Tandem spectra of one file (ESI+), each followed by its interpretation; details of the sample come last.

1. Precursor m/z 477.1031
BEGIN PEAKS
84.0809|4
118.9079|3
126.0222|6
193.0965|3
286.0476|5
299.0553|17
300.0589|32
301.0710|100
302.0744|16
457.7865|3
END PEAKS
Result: Best ion formula, uncertain: C22H21O12+. This scan alone may not settle the call. Confidence 0.73. RT = 186 s.
Peak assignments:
- 299.0553 C16H11O6+ (loss of C6H10O6)
- 301.0710 C16H13O6+ (loss of C6H8O6)

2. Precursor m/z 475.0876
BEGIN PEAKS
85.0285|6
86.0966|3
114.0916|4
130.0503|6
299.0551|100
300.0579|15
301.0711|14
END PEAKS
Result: Precursor loses C6H8O6 to 299.0551. Low-mass fragments fit 130.0503 C5H8NO3+, 85.0285 C4H5O2+. No confident formula. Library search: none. RT = 188 s

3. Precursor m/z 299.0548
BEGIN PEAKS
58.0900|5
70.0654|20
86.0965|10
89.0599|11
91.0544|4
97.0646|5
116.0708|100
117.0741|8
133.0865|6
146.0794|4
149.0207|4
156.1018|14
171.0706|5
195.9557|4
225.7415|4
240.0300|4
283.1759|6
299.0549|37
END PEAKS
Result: Candidate ion formulas, none certain: C8H15N2O8S+ (score 0.60, explains 72%). Under C8H15N2O8S+: assigned ions: 156.1018 C8H14NO2+, 133.0865 C6H13O3+, 116.0708 C5H10NO2+, 97.0646 C6H9O+, 89.0599 C4H9O2+, 86.0965 C5H12N+, 70.0654 C4H8N+. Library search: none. RT = 188 s

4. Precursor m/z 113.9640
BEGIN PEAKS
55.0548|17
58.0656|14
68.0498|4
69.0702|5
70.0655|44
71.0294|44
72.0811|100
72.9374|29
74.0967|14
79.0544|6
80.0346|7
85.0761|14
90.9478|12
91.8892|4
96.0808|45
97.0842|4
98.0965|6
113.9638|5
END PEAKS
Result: No confident formula. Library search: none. RT = 188 s

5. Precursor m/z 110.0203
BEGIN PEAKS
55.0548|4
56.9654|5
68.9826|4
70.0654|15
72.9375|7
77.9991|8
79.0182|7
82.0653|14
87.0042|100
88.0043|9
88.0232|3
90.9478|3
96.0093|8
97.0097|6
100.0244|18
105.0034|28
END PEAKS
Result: Likely magnesium adduct ion: MgC2H4N3O+. Confidence 0.91. RT = 188 s

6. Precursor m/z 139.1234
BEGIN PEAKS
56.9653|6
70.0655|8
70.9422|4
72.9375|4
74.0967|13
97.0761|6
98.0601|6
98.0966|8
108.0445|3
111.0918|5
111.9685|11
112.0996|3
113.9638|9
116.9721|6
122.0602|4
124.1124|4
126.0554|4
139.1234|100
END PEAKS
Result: Best ion formula, uncertain: C8H15N2+. The call may need more than this one scan. RT = 189 s

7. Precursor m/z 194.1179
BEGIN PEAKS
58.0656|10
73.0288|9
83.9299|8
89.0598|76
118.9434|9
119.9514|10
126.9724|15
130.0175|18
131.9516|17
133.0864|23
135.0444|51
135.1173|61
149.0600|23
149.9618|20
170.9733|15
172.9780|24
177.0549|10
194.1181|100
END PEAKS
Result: Best ion formula, uncertain: C11H16NO2+. This scan alone may not settle the call. Confidence 0.90. RT = 191 s.
Peak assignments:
- 58.0656 C3H8N+ (loss of C8H8O2)
- 73.0288 C3H5O2+ (loss of C8H11N)
- 135.0444 C8H7O2+ (loss of C3H9N)
- 135.1173 C10H15+ (loss of CHNO2)
- 149.0600 C9H9O2+ (loss of C2H7N)
- 194.1181 C11H16NO2+ (precursor)

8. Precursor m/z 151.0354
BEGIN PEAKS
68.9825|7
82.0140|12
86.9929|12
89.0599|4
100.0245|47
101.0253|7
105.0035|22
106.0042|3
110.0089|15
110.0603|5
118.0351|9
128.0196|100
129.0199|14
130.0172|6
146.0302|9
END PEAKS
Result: Likely magnesium adduct ion: MgC5H7N2O2+. Confidence 0.79. RT = 192 s

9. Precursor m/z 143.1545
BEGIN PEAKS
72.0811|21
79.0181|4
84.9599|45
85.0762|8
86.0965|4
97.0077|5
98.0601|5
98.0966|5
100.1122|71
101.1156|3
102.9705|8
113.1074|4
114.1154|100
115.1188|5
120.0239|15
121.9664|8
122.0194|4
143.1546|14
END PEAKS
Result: Likely formula C8H18N2 ([M+H]+, ion C8H19N2+). Confidence 0.74. RT = 193 s.
Peak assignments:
- 72.0811 C4H10N+ (loss of C4H9N)
- 85.0762 C4H9N2+ (loss of C4H10)
- 98.0966 C6H12N+ (loss of C2H7N)
- 100.1122 C6H14N+ (loss of C2H5N)
- 143.1546 C8H19N2+ (precursor)

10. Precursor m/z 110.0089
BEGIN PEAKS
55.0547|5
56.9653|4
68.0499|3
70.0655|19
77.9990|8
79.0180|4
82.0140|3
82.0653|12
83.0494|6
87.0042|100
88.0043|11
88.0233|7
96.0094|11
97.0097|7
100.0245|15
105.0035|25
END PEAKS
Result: Likely magnesium adduct ion: MgC3H4NO2+. Confidence 0.94. RT = 193 s

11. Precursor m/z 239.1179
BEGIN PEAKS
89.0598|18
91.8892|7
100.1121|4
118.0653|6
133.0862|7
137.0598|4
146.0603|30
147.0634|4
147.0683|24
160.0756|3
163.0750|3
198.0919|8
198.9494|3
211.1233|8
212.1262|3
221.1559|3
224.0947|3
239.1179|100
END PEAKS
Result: Likely calcium adduct ion: CaC9H19N4O+. Confidence 0.51. RT = 194 s

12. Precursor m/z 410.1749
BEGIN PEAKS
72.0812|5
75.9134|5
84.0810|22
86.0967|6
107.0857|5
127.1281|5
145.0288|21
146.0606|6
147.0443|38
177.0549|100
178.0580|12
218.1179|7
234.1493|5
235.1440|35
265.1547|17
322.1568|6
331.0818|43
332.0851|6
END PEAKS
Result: Likely formula C19H27N3O5S ([M+H]+, ion C19H28N3O5S+). This scan alone may not settle the call. Confidence 0.72. RT = 195 s.
Peak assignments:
- 72.0812 C4H10N+
- 84.0810 C5H10N+
- 86.0967 C5H12N+
- 107.0857 C8H11+
- 145.0288 C9H5O2+
- 146.0606 C9H8NO+
- 147.0443 C9H7O2+
- 177.0549 C10H9O3+
- 218.1179 C13H16NO2+ (loss of C6H12N2O3S)
- 234.1493 C14H20NO2+ (loss of C5H8N2O3S)
- 235.1440 C13H19N2O2+ (loss of C6H9NO3S)
- 265.1547 C14H21N2O3+ (loss of C5H7NO2S)
- 322.1568 C19H20N3O2+ (loss of H8O3S)

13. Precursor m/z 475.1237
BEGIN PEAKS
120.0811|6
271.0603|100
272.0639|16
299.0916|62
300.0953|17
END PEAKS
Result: Likely formula C23H22O11 ([M+H]+, ion C23H23O11+). Confidence 0.74. RT = 195 s.
Candidates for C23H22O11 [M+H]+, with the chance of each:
- CCOc1ccc(-c2cc(=O)c3c(O)cc(OC4OC(C(=O)O)C(O)C(O)C4O)cc3o2)cc1 (in silico) 9%
- CCOc1cc(O)c2c(=O)cc(-c3ccc(OC4OC(C(=O)O)C(O)C(O)C4O)cc3)oc2c1 (in silico) 8%
- not listed 83%
Peak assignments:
- 271.0603 C15H11O5+
- 299.0916 C17H15O5+ (loss of C6H8O6)

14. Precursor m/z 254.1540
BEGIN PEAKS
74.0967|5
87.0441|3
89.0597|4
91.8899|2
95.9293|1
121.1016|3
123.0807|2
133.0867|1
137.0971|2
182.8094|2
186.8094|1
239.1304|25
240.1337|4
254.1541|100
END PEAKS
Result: Candidate ion formulas, none certain: C17H20NO+ (score 0.90, explains 43%). Top candidate: [M+H]+ of C17H19NO. Under C17H20NO+: fragments: 137.0971 C9H13O+, 123.0807 C8H11O+, 121.1016 C9H13+, 74.0967 C4H12N+. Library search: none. RT = 196 s

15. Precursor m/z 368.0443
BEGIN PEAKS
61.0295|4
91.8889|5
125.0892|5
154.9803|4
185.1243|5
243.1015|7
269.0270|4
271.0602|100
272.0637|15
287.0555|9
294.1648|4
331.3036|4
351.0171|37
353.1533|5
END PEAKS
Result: Likely formula C15H10O8S ([M+NH4]+, ion C15H14NO8S+). Confidence 0.86. RT = 196 s.
Peak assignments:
- 271.0602 C15H11O5+ (loss of H3NO3S)
- 287.0555 C15H11O6+ (loss of H3NO2S)
- 351.0171 C15H11O8S+ (loss of NH3)

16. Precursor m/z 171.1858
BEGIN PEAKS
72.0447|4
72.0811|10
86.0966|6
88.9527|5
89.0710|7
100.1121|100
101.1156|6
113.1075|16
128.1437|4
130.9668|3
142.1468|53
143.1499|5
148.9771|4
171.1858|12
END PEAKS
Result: Likely formula C10H22N2 ([M+H]+, ion C10H23N2+). Confidence 0.89. RT = 197 s.
Candidates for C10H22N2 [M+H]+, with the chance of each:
- N,N,N',N'-tetraethylethene-1,2-diamine, CCN(C=CN(CC)CC)CC 17%
- not listed 83%
Peak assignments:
- 72.0811 C4H10N+ (loss of C6H13N)
- 86.0966 C5H12N+ (loss of C5H11N)
- 100.1121 C6H14N+ (loss of C4H9N)
- 113.1075 C6H13N2+ (loss of C4H10)
- 128.1437 C8H18N+ (loss of C2H5N)
- 171.1858 C10H23N2+ (precursor)

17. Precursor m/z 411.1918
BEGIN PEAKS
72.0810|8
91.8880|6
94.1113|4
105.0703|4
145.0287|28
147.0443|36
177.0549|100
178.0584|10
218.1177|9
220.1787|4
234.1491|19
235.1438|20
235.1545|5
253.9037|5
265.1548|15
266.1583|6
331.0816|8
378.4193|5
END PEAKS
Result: [M+H]+ of C23H26N2O5; best candidate, uncertain: COc1cc(C=CC(=O)NCCCCNC(=O)C=Cc2ccc(O)cc2)ccc1O. Likely class: Cinnamic acids and derivatives. Confidence 0.69. RT = 197 s.
Candidates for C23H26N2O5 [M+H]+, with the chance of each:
- COc1cc(C=CC(=O)NCCCCNC(=O)C=Cc2ccc(O)cc2)ccc1O 69%
- Coumaroyl feruloylputrescine, COc1cc(C=CC(=O)N(CCCCN)C(=O)C=Cc2ccc(O)cc2)ccc1O 4%
- not listed 27%
Peak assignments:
- 72.0810 C4H10N+
- 105.0703 C8H9+
- 145.0287 C9H5O2+
- 147.0443 C9H7O2+
- 177.0549 C10H9O3+
- 218.1177 C13H16NO2+ (loss of C10H11NO3)
- 234.1491 C14H20NO2+ (loss of C9H7NO3)
- 235.1438 C13H19N2O2+ (loss of C10H8O3)
- 265.1548 C14H21N2O3+ (loss of C9H6O2)

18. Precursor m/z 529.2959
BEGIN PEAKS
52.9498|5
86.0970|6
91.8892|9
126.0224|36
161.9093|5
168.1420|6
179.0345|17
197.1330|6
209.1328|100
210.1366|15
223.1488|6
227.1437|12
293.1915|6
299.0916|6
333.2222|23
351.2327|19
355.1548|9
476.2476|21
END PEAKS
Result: Likely formula C26H41NO7S ([M+NH4]+, ion C26H45N2O7S+). Likely class: Steroids and steroid derivatives. Confidence 0.70. RT = 201 s.
Candidates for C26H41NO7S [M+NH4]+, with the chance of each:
- CC(CCC(=O)NCCS(=O)(=O)O)C1CCC2C3C(=O)CC4CC(=O)CCC4(C)C3CC(O)C12C (in silico) 11%
- not listed 89%
Peak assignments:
- 86.0970 C5H12N+
- 126.0224 C2H8NO3S+
- 179.0345 C9H7O4+
- 197.1330 C15H17+
- 223.1488 C17H19+
- 227.1437 C16H19O+
- 299.0916 C9H19N2O7S+
- 355.1548 C13H27N2O7S+ (loss of C13H18)
- 476.2476 C26H38NO5S+ (loss of 2 H2O + NH3)

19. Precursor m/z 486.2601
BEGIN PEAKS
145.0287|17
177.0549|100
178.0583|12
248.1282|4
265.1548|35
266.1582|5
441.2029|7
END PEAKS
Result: Candidate ion formulas, none certain: C26H36N3O6+ (score 0.54, explains 92%). Under C26H36N3O6+: fragments: 441.2029 C24H29N2O6+, 265.1548 C14H21N2O3+, 177.0549 C10H9O3+, 145.0287 C9H5O2+. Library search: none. RT = 204 s

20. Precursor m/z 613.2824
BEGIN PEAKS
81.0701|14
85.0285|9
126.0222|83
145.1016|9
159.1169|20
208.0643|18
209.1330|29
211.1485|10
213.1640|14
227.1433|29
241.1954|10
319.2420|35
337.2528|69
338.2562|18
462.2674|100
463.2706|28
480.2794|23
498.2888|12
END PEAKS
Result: The ion is C26H49N2O10S2+. Confidence 0.99. RT = 205 s.
Peak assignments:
- 81.0701 C6H9+
- 85.0285 C4H5O2+
- 126.0222 C2H8NO3S+
- 145.1016 C11H13+
- 159.1169 C12H15+
- 208.0643 C7H14NO4S+
- 211.1485 C16H19+
- 213.1640 C16H21+
- 227.1433 C16H19O+
- 241.1954 C18H25+
- 480.2794 C22H42NO10+ (loss of C4H7NS2)

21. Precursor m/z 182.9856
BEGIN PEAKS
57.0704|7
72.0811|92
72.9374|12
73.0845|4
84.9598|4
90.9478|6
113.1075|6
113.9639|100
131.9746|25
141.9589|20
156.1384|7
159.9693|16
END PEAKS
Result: Likely iron adduct ion: FeC5H7N2O2+. Confidence 0.82. RT = 206 s

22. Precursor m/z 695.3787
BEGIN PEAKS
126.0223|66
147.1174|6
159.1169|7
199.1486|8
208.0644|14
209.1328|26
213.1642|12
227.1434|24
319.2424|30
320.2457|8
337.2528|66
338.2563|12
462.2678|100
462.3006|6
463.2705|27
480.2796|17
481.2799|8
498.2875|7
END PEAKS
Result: The ion is C32H59N2O12S+. Confidence 0.93. RT = 207 s.
Peak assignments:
- 126.0223 C2H8NO3S+
- 147.1174 C11H15+
- 159.1169 C12H15+
- 199.1486 C15H19+
- 208.0644 C7H14NO4S+
- 213.1642 C16H21+
- 227.1434 C16H19O+
- 480.2796 C22H42NO10+
- 481.2799 C26H41O8+

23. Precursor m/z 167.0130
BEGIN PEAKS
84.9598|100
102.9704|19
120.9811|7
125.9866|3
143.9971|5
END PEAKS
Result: Likely inorganic or metal-containing ion. Confidence 0.80. RT = 207 s

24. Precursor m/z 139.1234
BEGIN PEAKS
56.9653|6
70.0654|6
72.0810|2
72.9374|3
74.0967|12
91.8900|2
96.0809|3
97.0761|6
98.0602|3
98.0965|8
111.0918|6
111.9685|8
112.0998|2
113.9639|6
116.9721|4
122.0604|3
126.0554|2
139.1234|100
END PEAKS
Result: Best ion formula, uncertain: C8H15N2+. This scan alone may not settle the call. Confidence 0.87. RT = 211 s.
Peak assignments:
- 70.0654 C4H8N+ (loss of C4H7N)
- 72.0810 C4H10N+ (loss of C4H5N)
- 74.0967 C4H12N+ (loss of C4H3N)
- 96.0809 C6H10N+ (loss of C2H5N)
- 97.0761 C5H9N2+ (loss of C3H6)
- 98.0965 C6H12N+ (loss of C2H3N)
- 111.0918 C6H11N2+ (loss of C2H4)
- 139.1234 C8H15N2+ (precursor)

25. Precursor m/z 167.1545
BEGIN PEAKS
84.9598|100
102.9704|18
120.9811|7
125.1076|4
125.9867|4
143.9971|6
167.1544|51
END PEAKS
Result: Best ion formula, uncertain: C10H19N2+. The call may need more than this one scan. Some main peaks are unassigned, so the spectrum may be mixed. RT = 212 s

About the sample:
Organism: Mus musculus
Acquired on: Q Exactive
Treatment: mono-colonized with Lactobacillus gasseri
Material: feces
Project: Mono-Colonized GF Reporter Mice
